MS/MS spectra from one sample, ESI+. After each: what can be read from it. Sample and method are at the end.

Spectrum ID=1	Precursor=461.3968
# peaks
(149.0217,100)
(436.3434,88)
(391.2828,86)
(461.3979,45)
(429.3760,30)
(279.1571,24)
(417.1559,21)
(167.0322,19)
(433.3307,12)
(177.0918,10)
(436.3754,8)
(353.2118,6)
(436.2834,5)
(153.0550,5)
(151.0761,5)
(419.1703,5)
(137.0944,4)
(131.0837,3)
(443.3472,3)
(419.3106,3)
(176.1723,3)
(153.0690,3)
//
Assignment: Best ion formula, uncertain: C30H53O3+. A better scan would help confirm this. Much of the strong signal is not assigned to this ion. Retention 312 s.

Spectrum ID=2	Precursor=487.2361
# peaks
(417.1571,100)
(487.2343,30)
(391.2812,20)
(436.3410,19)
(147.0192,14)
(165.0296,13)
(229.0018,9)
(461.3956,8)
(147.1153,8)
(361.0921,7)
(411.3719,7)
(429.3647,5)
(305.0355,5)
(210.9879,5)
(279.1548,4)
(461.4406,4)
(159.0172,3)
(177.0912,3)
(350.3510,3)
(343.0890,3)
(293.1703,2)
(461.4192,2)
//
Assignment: Best ion formula, uncertain: C24H41O6P2+. Retention 312 s.
Structure candidates for C24H40O6P2 [M+H]+, most likely first: CC(C)(C)COP1OCC2(CO1)COP(Oc1ccc(C(C)(C)C)cc1C(C)(C)C)OC2 (in silico) 18% | none of these 82%
Annotated peaks: m/z 487.2343 C24H41O6P2+ (precursor) | m/z 417.1571 C19H31O6P2+ (C5H10 lost) | m/z 229.0018 C5H11O6P2+ | m/z 147.1153 C11H15+ | m/z 147.0192 C5H8O3P+

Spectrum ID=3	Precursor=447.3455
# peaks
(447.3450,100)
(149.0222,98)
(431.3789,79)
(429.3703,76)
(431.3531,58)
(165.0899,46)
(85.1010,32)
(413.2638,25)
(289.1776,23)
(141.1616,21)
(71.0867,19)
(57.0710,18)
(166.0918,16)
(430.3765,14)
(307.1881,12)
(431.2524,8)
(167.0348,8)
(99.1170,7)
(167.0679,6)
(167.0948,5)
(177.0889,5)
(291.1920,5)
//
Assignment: Likely formula C28H46O4 ([M+H]+, ion C28H47O4+). Retention 330 s.

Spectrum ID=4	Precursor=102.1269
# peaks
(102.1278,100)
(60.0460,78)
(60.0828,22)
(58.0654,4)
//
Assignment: Best ion formula, uncertain: C6H16N+. Retention 304 s.

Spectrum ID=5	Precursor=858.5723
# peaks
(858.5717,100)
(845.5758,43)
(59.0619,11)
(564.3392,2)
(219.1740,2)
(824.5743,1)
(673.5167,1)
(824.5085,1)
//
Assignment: Best ion formula, uncertain: C50H76N5O7+. This ion alone may not settle the call. Retention 321 s.

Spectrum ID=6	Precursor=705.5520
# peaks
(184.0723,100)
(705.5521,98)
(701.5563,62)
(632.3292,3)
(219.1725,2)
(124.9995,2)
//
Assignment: Likely formula C38H77N2O7P ([M+H]+, ion C38H78N2O7P+). Retention 318 s.
Annotated peaks: m/z 705.5521 C38H78N2O7P+ (precursor) | m/z 184.0723 C5H15NO4P+

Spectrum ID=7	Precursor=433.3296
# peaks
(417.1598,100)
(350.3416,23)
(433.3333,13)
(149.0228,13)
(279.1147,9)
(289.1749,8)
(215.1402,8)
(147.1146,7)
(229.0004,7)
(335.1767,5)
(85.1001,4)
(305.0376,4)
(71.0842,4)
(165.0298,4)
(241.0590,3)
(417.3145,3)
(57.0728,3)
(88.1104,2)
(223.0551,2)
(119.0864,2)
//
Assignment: Best ion formula, uncertain: C27H45O4+. A better scan would help confirm this. Much of the strong signal is not assigned to this ion. Retention 312 s.

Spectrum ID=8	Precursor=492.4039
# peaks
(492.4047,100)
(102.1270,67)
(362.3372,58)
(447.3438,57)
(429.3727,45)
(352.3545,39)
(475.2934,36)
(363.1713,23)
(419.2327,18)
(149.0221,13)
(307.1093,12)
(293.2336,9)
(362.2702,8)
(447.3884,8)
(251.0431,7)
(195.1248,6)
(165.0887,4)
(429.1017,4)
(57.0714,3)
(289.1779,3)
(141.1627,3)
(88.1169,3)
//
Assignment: Best ion formula, uncertain: C30H54NO4+. This spectrum alone may not be enough to confirm it. Retention 327 s.
Annotated peaks: m/z 492.4047 C30H54NO4+ (precursor) | m/z 447.3438 C28H47O4+ (C2H7N lost) | m/z 429.3727 C29H49O2+ (CH5NO2 lost) | m/z 362.2702 C22H36NO3+ | m/z 352.3545 C23H46NO+ | m/z 293.2336 C18H31NO2+• | m/z 149.0221 C8H5O3+ | m/z 141.1627 C10H21+

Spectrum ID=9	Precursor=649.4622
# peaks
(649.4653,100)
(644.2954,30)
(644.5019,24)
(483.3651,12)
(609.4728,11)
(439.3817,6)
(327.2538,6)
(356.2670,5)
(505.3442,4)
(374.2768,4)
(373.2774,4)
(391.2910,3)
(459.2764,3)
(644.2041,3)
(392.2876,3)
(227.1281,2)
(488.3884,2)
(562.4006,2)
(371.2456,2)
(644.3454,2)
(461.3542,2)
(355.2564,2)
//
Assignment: Best ion formula, uncertain: C36H66NaO8+. This ion alone may not settle the call. Retention 313 s.

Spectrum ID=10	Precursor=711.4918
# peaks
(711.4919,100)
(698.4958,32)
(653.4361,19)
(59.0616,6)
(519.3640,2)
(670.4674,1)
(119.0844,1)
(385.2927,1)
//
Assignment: Best ion formula, uncertain: C42H67N2O7+. This ion alone may not settle the call. Retention 325 s.

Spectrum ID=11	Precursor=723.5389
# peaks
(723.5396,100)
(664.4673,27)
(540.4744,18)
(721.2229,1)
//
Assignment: Tentatively the lipid SM 34:2;O2 (C39H77N2O6P, [M+Na]+). Retention 320 s.
Annotated peaks: m/z 723.5396 C39H77N2NaO6P+ (precursor) | m/z 664.4673 C36H68NNaO6P+ (C3H9N lost)

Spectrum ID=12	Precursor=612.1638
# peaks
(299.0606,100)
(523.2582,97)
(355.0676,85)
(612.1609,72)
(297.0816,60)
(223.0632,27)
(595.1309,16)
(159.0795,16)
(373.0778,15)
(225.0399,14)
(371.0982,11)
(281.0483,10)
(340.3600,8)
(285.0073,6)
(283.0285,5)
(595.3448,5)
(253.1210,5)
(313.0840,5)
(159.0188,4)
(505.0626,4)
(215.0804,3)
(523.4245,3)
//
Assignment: Likely siloxane background ion. Retention 323 s.

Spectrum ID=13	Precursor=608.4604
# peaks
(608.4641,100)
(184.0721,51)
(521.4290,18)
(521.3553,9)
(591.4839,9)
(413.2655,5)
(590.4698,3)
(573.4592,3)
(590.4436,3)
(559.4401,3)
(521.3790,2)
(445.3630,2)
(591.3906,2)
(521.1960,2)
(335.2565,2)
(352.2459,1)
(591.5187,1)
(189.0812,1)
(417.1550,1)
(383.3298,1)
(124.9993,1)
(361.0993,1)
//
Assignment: Tentatively the lipid PC O-24:0 (C32H66NO7P, [M+H]+). Retention 305 s.
Annotated peaks: m/z 608.4641 C32H67NO7P+ (precursor) | m/z 521.4290 C29H62O5P+ (C3H5NO2 lost) | m/z 521.3553 C27H54O7P+ (C5H13N lost) | m/z 445.3630 C29H49O3+ | m/z 413.2655 C19H42O7P+ | m/z 184.0721 C5H15NO4P+

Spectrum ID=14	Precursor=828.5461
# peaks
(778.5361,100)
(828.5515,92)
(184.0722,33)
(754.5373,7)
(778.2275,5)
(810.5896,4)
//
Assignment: Best ion formula, uncertain: C48H79NO8P+. Retention 331 s.
Annotated peaks: m/z 828.5515 C48H79NO8P+ (precursor) | m/z 778.5361 C44H77NO8P+ (C4H2 lost) | m/z 184.0722 C5H15NO4P+

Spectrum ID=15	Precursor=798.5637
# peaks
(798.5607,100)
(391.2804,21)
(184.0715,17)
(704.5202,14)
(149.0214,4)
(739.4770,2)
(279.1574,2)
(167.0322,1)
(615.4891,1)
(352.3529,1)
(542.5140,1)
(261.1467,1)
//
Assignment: Likely the lipid PC 36:4;O (C44H80NO9P, [M+H]+). Retention 333 s.
Annotated peaks: m/z 798.5607 C44H81NO9P+ (precursor) | m/z 704.5202 C38H75NO8P+ (C6H6O lost) | m/z 615.4891 C39H68O3P+ | m/z 391.2804 C24H39O4+ | m/z 279.1574 C16H23O4+ | m/z 184.0715 C5H15NO4P+ | m/z 167.0322 C8H7O4+

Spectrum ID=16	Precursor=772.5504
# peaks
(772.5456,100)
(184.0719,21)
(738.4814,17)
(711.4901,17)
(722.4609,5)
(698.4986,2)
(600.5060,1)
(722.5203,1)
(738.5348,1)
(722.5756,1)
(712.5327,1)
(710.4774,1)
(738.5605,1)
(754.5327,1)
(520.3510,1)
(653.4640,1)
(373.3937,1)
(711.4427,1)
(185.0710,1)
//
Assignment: Likely the lipid PC 34:3;O (C42H78NO9P, [M+H]+). Retention 326 s.
Annotated peaks: m/z 772.5456 C42H79NO9P+ (precursor) | m/z 711.4901 C40H72O8P+ (C2H7NO lost) | m/z 600.5060 C35H71NO4P+ | m/z 184.0719 C5H15NO4P+

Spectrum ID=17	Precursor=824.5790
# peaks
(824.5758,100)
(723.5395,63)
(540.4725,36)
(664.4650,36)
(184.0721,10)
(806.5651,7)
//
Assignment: Best ion formula, uncertain: C46H83NO9P+. Retention 320 s.
Annotated peaks: m/z 824.5758 C46H83NO9P+ (precursor) | m/z 806.5651 C46H81NO8P+ (H2O lost) | m/z 664.4650 C38H67NO6P+ | m/z 184.0721 C5H15NO4P+

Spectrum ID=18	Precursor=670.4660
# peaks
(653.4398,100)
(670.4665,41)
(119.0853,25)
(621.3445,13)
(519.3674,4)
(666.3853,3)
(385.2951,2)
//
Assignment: Likely formula C40H60O7 ([M+NH4]+, ion C40H64NO7+). Retention 325 s.
Structure candidates for C40H60O7 [M+NH4]+, most likely first: CCCCCCCCCCCCCCCCCC(=O)OCC(O)C1OC(c2ccc(C)cc2)OC2COC(c3ccc(C)cc3)OC21 30% | CCCCCCCCCCCCCCCCCC(=O)OCC(O)C1OC(c2ccc(C)c(C)c2)OC2COC(c3ccccc3)OC21 (in silico) 3% | CCCCCCCCCCCCCCCC(=O)OCC(O)C1OC(c2ccc(CC)cc2)OC2COC(c3ccc(CC)cc3)OC21 (in silico) 3% | none of these 64%
Annotated peaks: m/z 670.4665 C40H64NO7+ (precursor) | m/z 653.4398 C40H61O7+ (NH3 lost) | m/z 519.3674 C31H51O6+ | m/z 119.0853 C9H11+

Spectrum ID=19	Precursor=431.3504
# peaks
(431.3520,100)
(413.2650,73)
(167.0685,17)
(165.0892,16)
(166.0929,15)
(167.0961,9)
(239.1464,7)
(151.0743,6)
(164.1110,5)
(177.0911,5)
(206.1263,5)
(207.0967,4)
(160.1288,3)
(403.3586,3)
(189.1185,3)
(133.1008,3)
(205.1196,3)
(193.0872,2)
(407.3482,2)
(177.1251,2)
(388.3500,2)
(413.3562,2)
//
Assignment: Best ion formula, uncertain: C28H47O3+. A better scan would help confirm this. Retention 330 s.

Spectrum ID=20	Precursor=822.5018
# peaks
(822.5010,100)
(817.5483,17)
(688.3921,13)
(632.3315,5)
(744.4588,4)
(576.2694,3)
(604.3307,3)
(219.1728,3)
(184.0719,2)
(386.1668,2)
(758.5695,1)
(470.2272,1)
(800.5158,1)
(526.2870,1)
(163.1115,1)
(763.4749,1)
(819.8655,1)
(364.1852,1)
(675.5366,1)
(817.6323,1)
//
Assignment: Best ion formula, uncertain: C48H69N3NaO7+. This ion alone may not settle the call. Retention 308 s.
Annotated peaks: m/z 822.5010 C48H69N3NaO7+ (precursor) | m/z 604.3307 C33H47N3NaO6+ | m/z 219.1728 C15H23O+ | m/z 163.1115 C11H15O+

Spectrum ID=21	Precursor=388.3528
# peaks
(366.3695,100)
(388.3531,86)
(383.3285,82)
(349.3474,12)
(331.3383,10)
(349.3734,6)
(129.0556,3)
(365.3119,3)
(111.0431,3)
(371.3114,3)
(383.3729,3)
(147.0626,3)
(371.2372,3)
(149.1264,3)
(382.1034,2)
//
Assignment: Best ion formula, uncertain: C24H47NNaO+. This ion alone may not settle the call. Much of the strong signal is not assigned to this ion. Retention 329 s.

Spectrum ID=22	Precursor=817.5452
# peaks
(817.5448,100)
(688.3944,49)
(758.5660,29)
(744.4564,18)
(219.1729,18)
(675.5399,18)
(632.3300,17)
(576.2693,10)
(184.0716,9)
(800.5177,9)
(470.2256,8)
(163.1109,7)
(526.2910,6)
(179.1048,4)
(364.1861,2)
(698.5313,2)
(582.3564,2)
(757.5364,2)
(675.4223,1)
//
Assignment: Best ion formula, uncertain: C48H73N4O7+. A better scan would help confirm this. Retention 308 s.
Annotated peaks: m/z 817.5448 C48H73N4O7+ (precursor) | m/z 800.5177 C48H70N3O7+ (NH3 lost) | m/z 744.4564 C44H62N3O7+ (C4H11N lost) | m/z 688.3944 C40H54N3O7+ | m/z 632.3300 C36H46N3O7+ | m/z 576.2693 C32H38N3O7+ | m/z 470.2256 C25H32N3O6+ | m/z 364.1861 C18H26N3O5+ | m/z 219.1729 C15H23O+ | m/z 184.0716 C7H10N3O3+ | m/z 163.1109 C11H15O+

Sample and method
Sample origin: Mus musculus
Run details: material: plasma; treatment: maternal Western diet plus BPA; time: 10 months
Study: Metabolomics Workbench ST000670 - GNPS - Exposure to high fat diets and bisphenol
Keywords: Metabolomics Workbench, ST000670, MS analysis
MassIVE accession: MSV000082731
